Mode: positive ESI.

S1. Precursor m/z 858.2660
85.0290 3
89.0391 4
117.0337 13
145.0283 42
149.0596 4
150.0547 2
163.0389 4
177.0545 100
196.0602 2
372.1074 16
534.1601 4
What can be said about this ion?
Likely formula C37H47NO22 ([M+H]+, ion C37H48NO22+). Confidence 0.76. CE 27.5.
Assigned peaks: 372.1074: C19H18NO7+ | 177.0545: C10H9O3+ | 149.0596: C9H9O2+ | 145.0283: C9H5O2+ | 117.0337: C8H5O+ | 89.0391: C7H5+

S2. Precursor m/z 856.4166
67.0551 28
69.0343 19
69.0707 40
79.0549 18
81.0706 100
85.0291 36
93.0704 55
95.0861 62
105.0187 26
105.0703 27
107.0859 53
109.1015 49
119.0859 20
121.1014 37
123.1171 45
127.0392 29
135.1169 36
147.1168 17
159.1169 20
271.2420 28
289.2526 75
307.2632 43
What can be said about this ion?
Fragments with one fitting formula: 159.1169 C12H15+, 147.1168 C11H15+, 135.1169 C10H15+, 127.0392 C6H7O3+, 123.1171 C9H15+, 121.1014 C9H13+, 119.0859 C9H11+, 109.1015 C8H13+, 107.0859 C8H11+, 105.0703 C8H9+, 105.0187 C3H5O4+, 95.0861 C7H11+, 93.0704 C7H9+. CE 27.5.

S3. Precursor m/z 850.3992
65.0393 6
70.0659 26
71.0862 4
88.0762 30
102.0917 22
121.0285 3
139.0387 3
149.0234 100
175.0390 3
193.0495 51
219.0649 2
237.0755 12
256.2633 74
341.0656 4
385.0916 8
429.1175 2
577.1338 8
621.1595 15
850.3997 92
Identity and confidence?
Fragments with one fitting formula: 102.0917 C5H12NO+, 88.0762 C4H10NO+. CE 27.5.

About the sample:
Source given for the study: Portulaca oleracea
Acquired on: Q Exactive
Study: Reference metabolome of Portulaca oleracea, several tissues, redundant spectra removed
